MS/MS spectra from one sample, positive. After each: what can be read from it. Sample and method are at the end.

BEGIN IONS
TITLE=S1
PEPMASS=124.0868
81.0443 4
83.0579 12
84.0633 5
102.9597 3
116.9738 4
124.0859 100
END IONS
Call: Composition C6H10N3+; not identified further. Retention time: 6.6 min.

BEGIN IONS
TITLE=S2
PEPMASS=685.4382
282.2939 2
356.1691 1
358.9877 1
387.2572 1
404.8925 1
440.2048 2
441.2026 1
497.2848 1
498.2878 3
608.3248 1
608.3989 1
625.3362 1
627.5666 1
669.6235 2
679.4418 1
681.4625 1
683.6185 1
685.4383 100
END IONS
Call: Best ion formula, uncertain: C42H63NaO4P+. A better scan would help confirm this. Retention time: 9.5 min.

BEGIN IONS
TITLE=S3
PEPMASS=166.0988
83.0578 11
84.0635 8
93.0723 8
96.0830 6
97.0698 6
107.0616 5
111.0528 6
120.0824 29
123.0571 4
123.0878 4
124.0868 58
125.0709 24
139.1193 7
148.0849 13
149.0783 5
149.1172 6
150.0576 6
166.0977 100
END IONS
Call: Best ion formula, uncertain: C8H12N3O+. A better scan would help confirm this. Retention time: 9.7 min.

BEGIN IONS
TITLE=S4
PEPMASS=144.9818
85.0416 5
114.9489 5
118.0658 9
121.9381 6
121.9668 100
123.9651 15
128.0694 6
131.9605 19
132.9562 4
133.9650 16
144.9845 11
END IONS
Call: Likely inorganic or metal-containing ion. Confidence 0.80. Retention time: 9.3 min.

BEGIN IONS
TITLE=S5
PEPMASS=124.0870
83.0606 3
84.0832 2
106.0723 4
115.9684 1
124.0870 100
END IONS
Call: Composition C6H10N3+; not identified further. Retention time: 8.3 min.

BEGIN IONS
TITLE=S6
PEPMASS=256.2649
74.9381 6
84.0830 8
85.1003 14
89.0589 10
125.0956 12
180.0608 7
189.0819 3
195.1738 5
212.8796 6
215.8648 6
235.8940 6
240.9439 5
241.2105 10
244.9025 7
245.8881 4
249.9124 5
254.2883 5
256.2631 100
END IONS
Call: Best ion formula, uncertain: C16H34NO+. A better scan would help confirm this. Retention time: 7.0 min.

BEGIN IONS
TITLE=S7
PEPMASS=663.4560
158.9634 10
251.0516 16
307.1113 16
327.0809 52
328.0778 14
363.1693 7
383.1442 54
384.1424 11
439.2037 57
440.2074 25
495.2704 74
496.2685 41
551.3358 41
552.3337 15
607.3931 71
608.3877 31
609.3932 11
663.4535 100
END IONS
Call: Composition C42H64O4P+; not identified further. A better scan would help confirm this. Retention time: 9.6 min.

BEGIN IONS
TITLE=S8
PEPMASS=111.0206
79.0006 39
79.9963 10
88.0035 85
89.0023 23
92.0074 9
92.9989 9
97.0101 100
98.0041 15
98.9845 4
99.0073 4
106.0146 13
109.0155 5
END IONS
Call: Best ion formula, uncertain: C2H8O3P+. A better scan would help confirm this. Much of the strong signal is not assigned to this ion. Retention time: 8.9 min.

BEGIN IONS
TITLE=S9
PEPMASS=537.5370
82.9468 2
97.1002 1
123.0473 2
197.0732 1
256.0418 1
281.2971 34 C18H37N2+
282.2206 2
282.2813 100 C18H36NO+
283.2814 17
299.3065 62 C18H39N2O+
300.3113 14
301.3152 4
310.3080 2
310.8563 1
336.8335 2
369.9505 2
534.2699 1
537.5373 40 C34H69N2O2+ precursor
END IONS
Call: Tentatively N-[2-(hexadecanoylamino)ethyl]hexadecanamide, CCCCCCCCCCCCCCCC(=O)NCCNC(=O)CCCCCCCCCCCCCCC or a related isomer (C34H68N2O2, [M+H]+). Class: Fatty Acyls. Confidence 0.67. Retention time: 7.4 min.
Candidates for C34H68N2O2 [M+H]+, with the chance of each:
N-[2-(hexadecanoylamino)ethyl]hexadecanamide, CCCCCCCCCCCCCCCC(=O)NCCNC(=O)CCCCCCCCCCCCCCC 0.67
not listed 0.33

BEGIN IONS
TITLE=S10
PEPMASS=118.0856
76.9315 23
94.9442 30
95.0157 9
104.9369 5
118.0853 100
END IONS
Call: Best ion formula, uncertain: C5H12NO2+. Retention time: 6.4 min.

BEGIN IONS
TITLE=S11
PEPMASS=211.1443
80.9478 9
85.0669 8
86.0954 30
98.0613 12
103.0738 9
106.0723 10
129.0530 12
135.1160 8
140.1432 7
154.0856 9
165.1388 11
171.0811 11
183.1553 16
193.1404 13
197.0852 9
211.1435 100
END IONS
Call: C11H19N2O2+; most likely C11H18N2O2 as [M+H]+. No structure assigned. Retention time: 9.2 min.

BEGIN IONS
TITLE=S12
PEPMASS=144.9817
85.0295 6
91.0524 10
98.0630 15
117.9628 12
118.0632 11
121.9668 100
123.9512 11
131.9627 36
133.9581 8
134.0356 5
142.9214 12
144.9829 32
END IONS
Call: Best ion formula, uncertain: C2H7ClO3P+. A better scan would help confirm this. Much of the strong signal is not assigned to this ion. Retention time: 8.6 min.

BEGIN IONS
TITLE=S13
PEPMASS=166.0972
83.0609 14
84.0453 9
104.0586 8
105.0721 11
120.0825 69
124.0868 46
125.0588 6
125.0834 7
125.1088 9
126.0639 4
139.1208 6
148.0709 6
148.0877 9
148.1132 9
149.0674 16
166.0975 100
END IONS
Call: Best ion formula, uncertain: C8H12N3O+. A better scan would help confirm this. Retention time: 9.1 min.

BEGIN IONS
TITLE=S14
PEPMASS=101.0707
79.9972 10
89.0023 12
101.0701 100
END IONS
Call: Best ion formula, uncertain: C4H9N2O+. A better scan would help confirm this. Retention time: 9.3 min.

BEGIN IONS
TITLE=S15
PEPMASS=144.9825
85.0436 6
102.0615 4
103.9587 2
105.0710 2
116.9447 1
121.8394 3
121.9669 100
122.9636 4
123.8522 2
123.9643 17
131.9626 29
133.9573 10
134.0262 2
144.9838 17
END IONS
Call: Likely inorganic or metal-containing ion. Confidence 0.80. Retention time: 9.8 min.

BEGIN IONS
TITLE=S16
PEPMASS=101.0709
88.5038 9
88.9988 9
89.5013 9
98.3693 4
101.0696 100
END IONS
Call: Best ion formula, uncertain: C4H9N2O+. A better scan would help confirm this. Retention time: 9.3 min.

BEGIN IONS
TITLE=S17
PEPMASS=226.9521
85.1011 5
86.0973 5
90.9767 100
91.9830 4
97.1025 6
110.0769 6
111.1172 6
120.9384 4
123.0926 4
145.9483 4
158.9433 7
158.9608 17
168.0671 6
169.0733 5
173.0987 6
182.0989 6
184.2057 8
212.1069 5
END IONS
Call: Probably not a sample metabolite as such: salt cluster ion, C3HO4F3Na3+. Confidence 0.97. Retention time: 9.9 min.

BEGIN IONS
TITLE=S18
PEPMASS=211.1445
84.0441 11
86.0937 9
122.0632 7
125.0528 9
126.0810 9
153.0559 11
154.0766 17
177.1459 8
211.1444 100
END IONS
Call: Best ion formula, uncertain: C11H19N2O2+. Retention time: 8.1 min.

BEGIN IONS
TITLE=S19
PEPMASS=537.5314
127.9697 1
128.1066 2
239.2350 2
271.2725 1
281.2941 25 C18H37N2+
282.2242 2
282.2798 100 C18H36NO+
283.2813 15
284.2870 4
299.3058 42 C18H39N2O+
300.3095 12
327.3437 2
400.6755 1
404.6674 2
475.3168 1
519.4981 3
520.5282 5
537.5350 30 C34H69N2O2+ precursor
END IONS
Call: Tentatively N-[2-(hexadecanoylamino)ethyl]hexadecanamide, CCCCCCCCCCCCCCCC(=O)NCCNC(=O)CCCCCCCCCCCCCCC or a related isomer (C34H68N2O2, [M+H]+). Class: Fatty Acyls. Confidence 0.67. Retention time: 7.5 min.
Candidates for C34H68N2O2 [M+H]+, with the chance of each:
N-[2-(hexadecanoylamino)ethyl]hexadecanamide, CCCCCCCCCCCCCCCC(=O)NCCNC(=O)CCCCCCCCCCCCCCC 0.67
not listed 0.33

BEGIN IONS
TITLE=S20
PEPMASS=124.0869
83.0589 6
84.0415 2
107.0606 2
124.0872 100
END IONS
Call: Best ion formula, uncertain: C6H10N3+. A better scan would help confirm this. Retention time: 7.9 min.

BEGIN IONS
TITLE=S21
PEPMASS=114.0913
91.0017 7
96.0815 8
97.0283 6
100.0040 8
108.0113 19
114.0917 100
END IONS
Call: C6H12NO+; most likely C6H11NO as [M+H]+. No structure assigned. Retention time: 9.0 min.

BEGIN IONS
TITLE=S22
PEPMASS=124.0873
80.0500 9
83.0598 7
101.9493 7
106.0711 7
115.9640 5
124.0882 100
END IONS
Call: Composition C6H10N3+; not identified further. Retention time: 7.1 min.

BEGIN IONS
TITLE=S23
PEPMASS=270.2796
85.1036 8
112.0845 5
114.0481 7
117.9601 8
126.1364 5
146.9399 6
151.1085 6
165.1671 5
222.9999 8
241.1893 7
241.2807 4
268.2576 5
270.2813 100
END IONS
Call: Best ion formula, uncertain: C17H36NO+. A better scan would help confirm this. Retention time: 6.8 min.

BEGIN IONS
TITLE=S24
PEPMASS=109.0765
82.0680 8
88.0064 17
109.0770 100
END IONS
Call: Composition C6H9N2+; not identified further. A better scan would help confirm this. Retention time: 9.9 min.

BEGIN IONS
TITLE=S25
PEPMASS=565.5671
170.2005 3
196.1939 3
281.2953 21 C18H37N2+
282.2821 71
283.2845 21
284.2903 3
299.3078 41 C18H39N2O+
300.3088 5
301.3203 4
309.3287 14 C20H41N2+
310.3120 100 C20H40NO+
311.3142 16
327.3362 30 C20H43N2O+
328.3434 5
328.3686 3
329.3477 3
563.3394 3
565.5679 43 C36H73N2O2+ precursor
END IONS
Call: Likely N-[2-(hexadecanoylamino)ethyl]octadecanamide, CCCCCCCCCCCCCCCCCC(=O)NCCNC(=O)CCCCCCCCCCCCCCC or a close isomer (C36H72N2O2, [M+H]+). Confidence 0.72. Retention time: 9.5 min.
Candidates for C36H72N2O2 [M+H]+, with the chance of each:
N-[2-(hexadecanoylamino)ethyl]octadecanamide, CCCCCCCCCCCCCCCCCC(=O)NCCNC(=O)CCCCCCCCCCCCCCC 0.72
not listed 0.28

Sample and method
Organism listed for the study: Homo sapiens
MS platform: maXis
This injection: strain: Enterococcus faecium ERV102; medium: reinforced clostridial medium; method: C18 reverse phase, positive ESI, maXis Impact HD; material: culture supernatant; setting: anaerobic; extract: SPE, 100% methanol elution
Data set: HMP cultures full set
Keywords: bacteria, cultures, gut
